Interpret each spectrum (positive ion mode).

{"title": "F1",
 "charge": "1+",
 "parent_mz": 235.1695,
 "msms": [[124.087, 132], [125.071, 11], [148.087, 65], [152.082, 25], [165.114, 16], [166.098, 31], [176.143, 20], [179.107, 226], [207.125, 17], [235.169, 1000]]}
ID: C15H23O2+; most likely C15H22O2 as [M+H]+. No structure assigned. RT = 692 s

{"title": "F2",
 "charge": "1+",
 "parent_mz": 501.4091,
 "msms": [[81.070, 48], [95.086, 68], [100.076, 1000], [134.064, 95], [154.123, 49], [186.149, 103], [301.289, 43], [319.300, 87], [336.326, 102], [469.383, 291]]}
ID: Precursor loses CH4O to 469.383. By mass alone: 100.076 C5H10NO+, 95.086 C7H11+. Candidate ion formulas, none certain: C28H57N2O3S+ 0.50. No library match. RT = 723 s

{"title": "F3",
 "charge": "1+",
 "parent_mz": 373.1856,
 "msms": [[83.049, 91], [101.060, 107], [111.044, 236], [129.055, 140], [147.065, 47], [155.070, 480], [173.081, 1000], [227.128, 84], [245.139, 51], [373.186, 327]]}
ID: C18H29O8+; most likely C18H28O8 as [M+H]+. No structure assigned. Confidence 0.87. RT = 901 s.
Fragment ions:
m/z 83.049 C5H7O+
m/z 101.060 C5H9O2+
m/z 111.044 C6H7O2+
m/z 129.055 C6H9O3+
m/z 147.065 C6H11O4+
m/z 155.070 C8H11O3+
m/z 173.081 C8H13O4+
m/z 227.128 C12H19O4+
m/z 245.139 C12H21O5+
m/z 373.186 C18H29O8+ precursor
Ranked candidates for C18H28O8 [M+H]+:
O=C1CCCCC(=O)OCCOC(=O)CCCCC(=O)OCCCCO1 (in silico), p=0.12
O=C1CCCCC(=O)OCCCCOC(=O)CCC(=O)OCCCCO1 (in silico), p=0.03
not listed, p=0.85

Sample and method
Source given for the study: environmental samples
Mass spectrometer: Q Exactive
Study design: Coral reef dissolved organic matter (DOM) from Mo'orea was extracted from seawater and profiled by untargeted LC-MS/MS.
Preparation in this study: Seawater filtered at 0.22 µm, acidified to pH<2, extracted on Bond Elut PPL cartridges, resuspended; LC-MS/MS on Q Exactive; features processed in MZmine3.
Setting: coral reef, Mo'orea
Method: Q Exactive LC-MS/MS, PPL extract
Material: seawater DOM (PPL extract)
Title: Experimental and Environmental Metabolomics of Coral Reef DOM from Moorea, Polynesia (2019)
